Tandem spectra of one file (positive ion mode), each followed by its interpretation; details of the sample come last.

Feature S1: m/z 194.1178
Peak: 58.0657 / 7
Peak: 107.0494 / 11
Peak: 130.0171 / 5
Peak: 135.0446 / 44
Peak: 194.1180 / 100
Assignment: Ion C11H16NO2+, likely [M]+ of C11H16NO2; structure open. (p = 0.87). Observed at 961 s.
Candidates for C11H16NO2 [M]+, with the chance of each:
  0.52 (4-carboxyphenyl)methyl-trimethylazanium, C[N+](C)(C)Cc1ccc(C(=O)O)cc1
  0.06 (3-carboxyphenyl)methyl-trimethylazanium, C[N+](C)(C)Cc1cccc(C(=O)O)c1
  0.42 not listed
Fragment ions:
  58.0657: C3H8N+
  107.0494: C7H7O+
  135.0446: C8H7O2+
  194.1180: precursor

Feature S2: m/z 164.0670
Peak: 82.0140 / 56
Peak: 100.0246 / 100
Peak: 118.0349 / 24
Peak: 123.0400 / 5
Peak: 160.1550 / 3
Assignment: Reads as magnesium adduct ion (MgC6H10N3O+). (p = 0.56). Observed at 962 s.

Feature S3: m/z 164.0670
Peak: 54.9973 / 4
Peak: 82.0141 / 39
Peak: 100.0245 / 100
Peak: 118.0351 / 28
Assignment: Reads as magnesium adduct ion (MgC6H10N3O+). This scan alone may not settle the call. (p = 0.81). Observed at 981 s.

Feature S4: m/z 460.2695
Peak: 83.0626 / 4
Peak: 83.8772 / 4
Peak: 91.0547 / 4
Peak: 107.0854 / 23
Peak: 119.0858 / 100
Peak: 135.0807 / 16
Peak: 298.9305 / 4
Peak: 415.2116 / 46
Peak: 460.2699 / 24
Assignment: Tentative composition C26H38NO6+. This scan alone may not settle the call. (p = 0.73). Observed at 1045 s.
Fragment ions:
  91.0547: C7H7+
  107.0854: C8H11+
  119.0858: C9H11+
  135.0807: C9H11O+
  415.2116: C24H31O6+
  460.2699: precursor

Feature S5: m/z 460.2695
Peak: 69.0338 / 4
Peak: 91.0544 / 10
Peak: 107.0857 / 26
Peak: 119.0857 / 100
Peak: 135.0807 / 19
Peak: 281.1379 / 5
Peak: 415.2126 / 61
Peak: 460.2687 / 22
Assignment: Tentative composition C26H38NO6+. This scan alone may not settle the call. (p = 0.70). Observed at 1053 s.
Fragment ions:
  91.0544: C7H7+
  107.0857: C8H11+
  119.0857: C9H11+
  135.0807: C9H11O+
  281.1379: C15H21O5+
  415.2126: C24H31O6+
  460.2687: precursor

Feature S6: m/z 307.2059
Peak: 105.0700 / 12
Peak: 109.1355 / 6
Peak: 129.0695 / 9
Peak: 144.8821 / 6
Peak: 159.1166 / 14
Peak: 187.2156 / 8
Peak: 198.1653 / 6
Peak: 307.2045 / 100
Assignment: Tentative composition C22H27O+. (p = 0.51). Observed at 1091 s.
Candidates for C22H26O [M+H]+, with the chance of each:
  0.20 C#CC1=CC2=CCC3C(CCC4(C)C3CCC4(O)C#C)C2CC1
  0.03 1,3-bis(3,4-dimethylphenyl)hexa-1,3-dien-1-ol, CCC=C(C=C(O)c1ccc(C)c(C)c1)c1ccc(C)c(C)c1
  0.77 not listed
Fragment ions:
  105.0700: C8H9+
  129.0695: C10H9+
  159.1166: C12H15+
  307.2045: precursor

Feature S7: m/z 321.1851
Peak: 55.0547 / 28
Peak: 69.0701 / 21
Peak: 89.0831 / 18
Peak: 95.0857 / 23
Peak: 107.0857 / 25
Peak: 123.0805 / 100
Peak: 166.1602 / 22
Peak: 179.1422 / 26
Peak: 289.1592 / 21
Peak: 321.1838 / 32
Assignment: The ion is C22H25O2+. This scan alone may not settle the call. (p = 0.94). Observed at 1095 s.
Fragment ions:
  55.0547: C4H7+
  69.0701: C5H9+
  95.0857: C7H11+
  107.0857: C8H11+
  123.0805: C8H11O+
  289.1592: C21H21O+
  321.1838: precursor

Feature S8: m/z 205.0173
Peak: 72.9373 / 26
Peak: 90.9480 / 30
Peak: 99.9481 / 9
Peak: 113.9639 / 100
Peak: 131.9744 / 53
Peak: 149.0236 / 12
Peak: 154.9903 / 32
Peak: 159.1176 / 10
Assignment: Reads as inorganic or metal-containing ion. (p = 0.80). Observed at 1098 s.

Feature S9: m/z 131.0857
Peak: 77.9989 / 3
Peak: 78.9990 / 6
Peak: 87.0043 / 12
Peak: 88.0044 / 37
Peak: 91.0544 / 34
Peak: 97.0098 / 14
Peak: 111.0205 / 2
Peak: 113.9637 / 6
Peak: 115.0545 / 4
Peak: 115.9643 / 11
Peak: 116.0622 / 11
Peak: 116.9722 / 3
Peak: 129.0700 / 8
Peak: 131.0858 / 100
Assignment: Tentative composition C10H11+. Observed at 1102 s.

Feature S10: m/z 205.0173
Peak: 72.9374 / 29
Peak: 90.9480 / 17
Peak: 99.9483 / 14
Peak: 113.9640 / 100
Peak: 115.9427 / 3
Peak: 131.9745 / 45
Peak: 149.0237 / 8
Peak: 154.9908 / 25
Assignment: Reads as inorganic or metal-containing ion. (p = 0.80). Observed at 1107 s.

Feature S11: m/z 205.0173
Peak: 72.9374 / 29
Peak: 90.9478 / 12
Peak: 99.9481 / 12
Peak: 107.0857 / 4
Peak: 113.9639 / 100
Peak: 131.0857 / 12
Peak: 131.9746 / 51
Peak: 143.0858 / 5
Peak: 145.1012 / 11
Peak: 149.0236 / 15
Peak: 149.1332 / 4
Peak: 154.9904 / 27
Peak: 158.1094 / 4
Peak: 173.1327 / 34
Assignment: Reads as inorganic or metal-containing ion. (p = 0.80). Observed at 1115 s.

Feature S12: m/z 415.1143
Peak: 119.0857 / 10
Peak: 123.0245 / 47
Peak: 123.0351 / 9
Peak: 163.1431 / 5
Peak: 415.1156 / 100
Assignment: Ion C26H17F2O3+, likely [M+H]+ of C26H16F2O3; structure open. Class: Benzene and substituted derivatives. (p = 0.81). Observed at 1120 s.
Candidates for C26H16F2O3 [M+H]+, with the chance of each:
  0.49 O=C(c1ccc(F)cc1)c1ccc(Oc2ccc(C(=O)c3ccc(F)cc3)cc2)cc1
  0.05 O=C(c1ccc(Oc2ccc(C(=O)c3cccc(F)c3)cc2)cc1)c1cccc(F)c1
  0.46 not listed
Fragment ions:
  123.0245: C7H4FO+
  415.1156: precursor

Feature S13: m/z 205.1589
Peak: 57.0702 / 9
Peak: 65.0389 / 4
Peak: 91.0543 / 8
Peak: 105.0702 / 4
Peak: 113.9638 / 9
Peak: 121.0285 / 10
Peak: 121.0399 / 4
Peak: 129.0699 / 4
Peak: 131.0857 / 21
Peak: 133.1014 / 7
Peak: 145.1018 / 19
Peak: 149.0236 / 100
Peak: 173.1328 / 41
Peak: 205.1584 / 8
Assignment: The ion is C14H21O+. This scan alone may not settle the call. Much of the strong signal is not assigned to this ion. Observed at 1121 s.

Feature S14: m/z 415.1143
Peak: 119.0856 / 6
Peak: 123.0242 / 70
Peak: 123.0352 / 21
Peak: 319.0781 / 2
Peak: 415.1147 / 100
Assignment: Ion C26H17F2O3+, likely [M+H]+ of C26H16F2O3; structure open. Class: Benzene and substituted derivatives. (p = 0.82). Observed at 1128 s.
Candidates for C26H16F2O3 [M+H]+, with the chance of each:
  0.49 O=C(c1ccc(F)cc1)c1ccc(Oc2ccc(C(=O)c3ccc(F)cc3)cc2)cc1
  0.05 O=C(c1ccc(Oc2ccc(C(=O)c3cccc(F)c3)cc2)cc1)c1cccc(F)c1
  0.46 not listed

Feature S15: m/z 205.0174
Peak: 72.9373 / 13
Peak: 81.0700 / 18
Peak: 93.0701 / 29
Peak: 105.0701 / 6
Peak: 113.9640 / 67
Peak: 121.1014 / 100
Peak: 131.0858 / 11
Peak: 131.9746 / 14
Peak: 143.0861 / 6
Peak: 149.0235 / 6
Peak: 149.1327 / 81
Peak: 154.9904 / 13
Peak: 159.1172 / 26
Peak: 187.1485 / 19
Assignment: Reads as iron adduct ion (FeC7H9N4+). This scan alone may not settle the call. (p = 0.70). Observed at 1132 s.

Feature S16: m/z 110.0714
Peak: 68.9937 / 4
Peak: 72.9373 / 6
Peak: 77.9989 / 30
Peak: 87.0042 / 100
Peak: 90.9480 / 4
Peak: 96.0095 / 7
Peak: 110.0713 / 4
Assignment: Tentative composition C5H8N3+. This scan alone may not settle the call. Much of the strong signal is not assigned to this ion. Observed at 1138 s.

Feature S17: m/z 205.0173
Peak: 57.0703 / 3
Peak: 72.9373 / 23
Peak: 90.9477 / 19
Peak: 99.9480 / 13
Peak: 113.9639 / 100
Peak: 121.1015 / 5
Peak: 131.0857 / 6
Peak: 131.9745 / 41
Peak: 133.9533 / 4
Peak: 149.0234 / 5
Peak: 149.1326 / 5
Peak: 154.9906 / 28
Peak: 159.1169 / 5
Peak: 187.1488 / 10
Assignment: Reads as inorganic or metal-containing ion. (p = 0.80). Observed at 1140 s.

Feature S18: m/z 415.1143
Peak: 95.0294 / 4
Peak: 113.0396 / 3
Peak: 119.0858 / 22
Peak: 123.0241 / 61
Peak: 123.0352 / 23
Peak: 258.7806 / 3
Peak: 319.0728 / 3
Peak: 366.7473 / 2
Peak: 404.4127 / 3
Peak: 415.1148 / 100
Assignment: Ion C26H17F2O3+, likely [M+H]+ of C26H16F2O3; structure open. Class: Benzene and substituted derivatives. (p = 0.82). Observed at 1145 s.
Candidates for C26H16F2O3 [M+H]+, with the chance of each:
  0.49 O=C(c1ccc(F)cc1)c1ccc(Oc2ccc(C(=O)c3ccc(F)cc3)cc2)cc1
  0.05 O=C(c1ccc(Oc2ccc(C(=O)c3cccc(F)c3)cc2)cc1)c1cccc(F)c1
  0.46 not listed
Fragment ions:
  95.0294: C6H4F+
  415.1148: precursor

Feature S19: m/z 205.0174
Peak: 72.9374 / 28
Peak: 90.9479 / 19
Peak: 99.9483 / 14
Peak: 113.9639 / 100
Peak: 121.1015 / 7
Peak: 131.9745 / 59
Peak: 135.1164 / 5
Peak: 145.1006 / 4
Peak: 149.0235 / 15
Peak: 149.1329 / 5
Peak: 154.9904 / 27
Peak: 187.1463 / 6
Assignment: Reads as inorganic or metal-containing ion. (p = 0.80). Observed at 1149 s.

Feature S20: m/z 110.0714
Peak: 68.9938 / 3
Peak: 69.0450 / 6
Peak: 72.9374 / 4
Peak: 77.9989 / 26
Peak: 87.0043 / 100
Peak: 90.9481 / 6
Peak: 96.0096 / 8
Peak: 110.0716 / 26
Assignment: Ion C5H8N3+, likely [M+H]+ of C5H7N3; structure open. Much of the strong signal is not assigned to this ion. Observed at 1152 s.

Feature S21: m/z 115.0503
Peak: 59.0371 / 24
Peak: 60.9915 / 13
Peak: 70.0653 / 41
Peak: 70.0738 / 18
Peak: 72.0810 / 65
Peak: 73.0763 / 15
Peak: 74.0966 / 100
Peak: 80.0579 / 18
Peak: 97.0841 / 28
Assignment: Tentative composition C4H7N2O2+. Observed at 1152 s.

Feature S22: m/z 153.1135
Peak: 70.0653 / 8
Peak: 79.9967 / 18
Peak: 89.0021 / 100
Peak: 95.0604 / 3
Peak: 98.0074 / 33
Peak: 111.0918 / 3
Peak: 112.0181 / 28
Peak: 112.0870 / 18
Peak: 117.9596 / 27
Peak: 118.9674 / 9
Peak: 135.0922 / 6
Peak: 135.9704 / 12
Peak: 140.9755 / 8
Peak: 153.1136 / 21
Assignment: The ion is C7H13N4+. This scan alone may not settle the call. Much of the strong signal is not assigned to this ion. Observed at 1154 s.

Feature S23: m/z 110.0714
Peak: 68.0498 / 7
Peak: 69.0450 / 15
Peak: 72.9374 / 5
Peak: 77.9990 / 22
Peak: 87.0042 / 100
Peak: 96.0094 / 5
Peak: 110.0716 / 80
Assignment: Ion C5H8N3+, likely [M+H]+ of C5H7N3; structure open. Much of the strong signal is not assigned to this ion. Observed at 1169 s.

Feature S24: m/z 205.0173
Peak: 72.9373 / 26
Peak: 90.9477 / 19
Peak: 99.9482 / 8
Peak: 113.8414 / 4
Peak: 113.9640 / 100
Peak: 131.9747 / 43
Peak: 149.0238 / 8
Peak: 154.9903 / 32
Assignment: Reads as inorganic or metal-containing ion. (p = 0.80). Observed at 1176 s.

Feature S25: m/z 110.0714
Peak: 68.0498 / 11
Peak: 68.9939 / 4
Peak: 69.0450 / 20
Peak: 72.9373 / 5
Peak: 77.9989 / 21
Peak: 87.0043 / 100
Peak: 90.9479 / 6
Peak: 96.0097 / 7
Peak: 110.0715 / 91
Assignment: Ion C5H8N3+, likely [M+H]+ of C5H7N3; structure open. Observed at 1178 s.

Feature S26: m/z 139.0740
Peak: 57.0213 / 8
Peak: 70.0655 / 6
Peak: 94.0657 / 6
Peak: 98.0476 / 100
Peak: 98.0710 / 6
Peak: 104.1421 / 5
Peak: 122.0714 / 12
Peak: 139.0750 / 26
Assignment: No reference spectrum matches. No formula scored well. By mass alone: 122.0714 C6H8N3+, 98.0710 C4H8N3+, 94.0657 C6H8N+, 70.0655 C4H8N+. Observed at 1180 s.

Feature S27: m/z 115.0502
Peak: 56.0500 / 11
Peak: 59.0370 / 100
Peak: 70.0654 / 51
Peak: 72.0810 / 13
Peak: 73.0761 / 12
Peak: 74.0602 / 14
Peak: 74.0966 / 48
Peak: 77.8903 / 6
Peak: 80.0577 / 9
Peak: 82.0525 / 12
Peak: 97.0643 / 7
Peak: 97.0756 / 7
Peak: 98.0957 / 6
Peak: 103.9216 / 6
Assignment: Tentative composition C4H7N2O2+. Observed at 1182 s.

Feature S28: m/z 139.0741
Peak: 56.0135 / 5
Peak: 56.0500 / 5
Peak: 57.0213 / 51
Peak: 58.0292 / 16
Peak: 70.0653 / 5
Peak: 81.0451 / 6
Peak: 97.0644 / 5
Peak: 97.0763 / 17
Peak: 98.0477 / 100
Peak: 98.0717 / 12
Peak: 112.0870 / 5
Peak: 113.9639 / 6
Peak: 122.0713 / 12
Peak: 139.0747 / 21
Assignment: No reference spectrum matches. No formula scored well. By mass alone: 122.0713 C6H8N3+, 98.0717 C4H8N3+, 97.0763 C5H9N2+, 81.0451 C4H5N2+, 70.0653 C4H8N+. Observed at 1189 s.

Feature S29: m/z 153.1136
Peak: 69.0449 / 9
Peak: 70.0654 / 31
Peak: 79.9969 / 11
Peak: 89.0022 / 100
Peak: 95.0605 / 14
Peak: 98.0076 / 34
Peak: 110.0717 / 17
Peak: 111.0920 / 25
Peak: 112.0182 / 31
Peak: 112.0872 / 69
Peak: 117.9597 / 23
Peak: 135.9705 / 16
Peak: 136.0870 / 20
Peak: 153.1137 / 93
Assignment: The ion is C7H13N4+. Observed at 1190 s.

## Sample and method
Source: Camellia sinensis
MS platform: Thermo Q-Exactive Focus
Material: dark tea leaves
Data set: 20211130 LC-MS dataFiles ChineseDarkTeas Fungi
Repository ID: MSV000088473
